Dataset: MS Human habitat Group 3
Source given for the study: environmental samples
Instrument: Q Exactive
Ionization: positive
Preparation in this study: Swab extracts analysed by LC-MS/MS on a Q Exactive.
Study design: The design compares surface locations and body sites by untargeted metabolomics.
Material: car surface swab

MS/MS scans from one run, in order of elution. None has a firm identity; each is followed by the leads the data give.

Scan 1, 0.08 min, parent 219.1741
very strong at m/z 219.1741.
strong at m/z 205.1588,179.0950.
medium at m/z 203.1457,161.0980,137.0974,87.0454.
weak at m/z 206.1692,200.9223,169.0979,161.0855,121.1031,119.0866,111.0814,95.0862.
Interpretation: Best ion formula, uncertain: C15H23O+. A better scan would help confirm this.

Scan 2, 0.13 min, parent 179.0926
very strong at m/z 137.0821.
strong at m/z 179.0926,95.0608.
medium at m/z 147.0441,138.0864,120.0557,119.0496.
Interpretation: Precursor loses C2H2O to 137.0821. Assigned ions: 137.0821 C6H9N4+, 120.0557 C6H6N3+, 95.0608 C5H7N2+. Best ion formula, uncertain: C8H11N4O+.

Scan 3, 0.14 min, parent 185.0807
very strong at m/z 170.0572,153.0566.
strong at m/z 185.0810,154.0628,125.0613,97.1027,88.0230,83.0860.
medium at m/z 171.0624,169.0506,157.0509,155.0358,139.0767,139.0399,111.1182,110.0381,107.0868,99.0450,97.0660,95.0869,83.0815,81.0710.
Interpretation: Peaks explained: 169.0506 C8H9O4+, 97.0660 C6H9O+, 83.0860 C6H11+. Ion C9H13O4+, likely [M+H]+ of C9H12O4; structure open. Some main peaks are unassigned, so the spectrum may be mixed.

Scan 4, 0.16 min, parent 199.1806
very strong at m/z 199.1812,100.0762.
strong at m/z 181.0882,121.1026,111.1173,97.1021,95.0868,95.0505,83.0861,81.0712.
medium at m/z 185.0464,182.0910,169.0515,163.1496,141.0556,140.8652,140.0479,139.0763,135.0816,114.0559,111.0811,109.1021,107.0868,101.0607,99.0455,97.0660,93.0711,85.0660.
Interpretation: Best ion formula, uncertain: C11H23N2O+. This spectrum alone may not be enough to confirm it.
Chance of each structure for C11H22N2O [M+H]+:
  Cycluron, CN(C)C(=O)NC1CCCCCCC1: 16%
  something else: 84%

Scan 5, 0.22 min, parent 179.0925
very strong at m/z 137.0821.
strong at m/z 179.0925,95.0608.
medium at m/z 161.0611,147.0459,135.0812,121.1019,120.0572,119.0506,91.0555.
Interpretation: Precursor loses C2H2O to 137.0821. Fragments: 137.0821 C6H9N4+, 95.0608 C5H7N2+. Best ion formula, uncertain: C8H11N4O+.

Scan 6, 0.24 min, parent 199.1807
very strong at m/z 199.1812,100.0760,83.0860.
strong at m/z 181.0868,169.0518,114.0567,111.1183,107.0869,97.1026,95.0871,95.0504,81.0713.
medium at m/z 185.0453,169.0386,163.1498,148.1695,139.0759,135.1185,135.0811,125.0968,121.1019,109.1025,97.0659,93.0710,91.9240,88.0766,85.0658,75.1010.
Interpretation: Best ion formula, uncertain: C11H23N2O+. This spectrum alone may not be enough to confirm it.

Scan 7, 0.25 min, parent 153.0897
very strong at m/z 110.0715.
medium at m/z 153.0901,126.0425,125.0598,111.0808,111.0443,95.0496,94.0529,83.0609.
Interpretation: Precursor loses C3H6 to 111.0443. Fragments: 125.0598 C7H9O2+, 111.0808 C7H11O+, 111.0443 C6H7O2+, 95.0496 C6H7O+. Ion C9H13O2+, likely [M+H]+ of C9H12O2; structure open.

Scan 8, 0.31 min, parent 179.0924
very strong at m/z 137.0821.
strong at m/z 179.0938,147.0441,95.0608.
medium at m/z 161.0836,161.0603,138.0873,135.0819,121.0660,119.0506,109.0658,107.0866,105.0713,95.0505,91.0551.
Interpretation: Precursor loses C2H2O to 137.0821. Best ion formula, uncertain: C8H11N4O+. A better scan would help confirm this.

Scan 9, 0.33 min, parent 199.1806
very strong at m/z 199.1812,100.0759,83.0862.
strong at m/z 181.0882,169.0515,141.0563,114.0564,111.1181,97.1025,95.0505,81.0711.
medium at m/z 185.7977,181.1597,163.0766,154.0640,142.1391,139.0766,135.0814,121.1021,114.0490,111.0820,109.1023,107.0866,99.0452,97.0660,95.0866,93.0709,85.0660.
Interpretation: Likely inorganic or metal-containing ion. A better scan would help confirm this.

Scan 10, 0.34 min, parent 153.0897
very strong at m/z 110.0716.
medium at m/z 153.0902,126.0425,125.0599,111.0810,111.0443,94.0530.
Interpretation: Fragments: 125.0599 C7H9O2+, 111.0810 C7H11O+, 111.0443 C6H7O2+. Ion C9H13O2+, likely [M+H]+ of C9H12O2; structure open.

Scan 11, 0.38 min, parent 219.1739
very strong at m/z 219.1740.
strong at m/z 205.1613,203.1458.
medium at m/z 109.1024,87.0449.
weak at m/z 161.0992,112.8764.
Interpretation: Ion formula C15H23O+; adduct and structure open. A better scan would help confirm this.

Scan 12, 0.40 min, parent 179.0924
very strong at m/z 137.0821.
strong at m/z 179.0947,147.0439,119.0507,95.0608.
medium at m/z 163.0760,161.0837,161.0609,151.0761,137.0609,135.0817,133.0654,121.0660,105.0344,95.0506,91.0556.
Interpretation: Precursor loses C2H2O to 137.0821. Best ion formula, uncertain: C8H11N4O+. A better scan would help confirm this.

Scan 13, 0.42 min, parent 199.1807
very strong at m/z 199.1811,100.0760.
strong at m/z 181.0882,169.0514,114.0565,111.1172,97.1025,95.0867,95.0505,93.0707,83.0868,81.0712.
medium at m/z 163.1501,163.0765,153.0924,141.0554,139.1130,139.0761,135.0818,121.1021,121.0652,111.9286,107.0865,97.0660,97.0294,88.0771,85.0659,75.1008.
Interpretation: Likely inorganic or metal-containing ion. A better scan would help confirm this.

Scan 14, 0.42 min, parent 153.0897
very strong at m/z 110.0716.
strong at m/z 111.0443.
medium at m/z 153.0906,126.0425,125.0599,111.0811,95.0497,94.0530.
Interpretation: Precursor loses C2H4 to 125.0599, C3H6 to 111.0443. Peaks explained: 125.0599 C7H9O2+, 111.0443 C6H7O2+. Ion C9H13O2+, likely [M+H]+ of C9H12O2; structure open.

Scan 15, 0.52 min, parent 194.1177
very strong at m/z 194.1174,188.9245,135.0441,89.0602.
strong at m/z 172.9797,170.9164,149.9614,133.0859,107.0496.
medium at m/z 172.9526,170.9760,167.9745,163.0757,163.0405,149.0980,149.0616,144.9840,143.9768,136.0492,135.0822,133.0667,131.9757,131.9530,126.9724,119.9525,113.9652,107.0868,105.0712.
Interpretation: Precursor loses CH5N to 163.0757, C3H9N to 135.0441. Ion formula C11H16NO2+; adduct and structure open. A better scan would help confirm this.
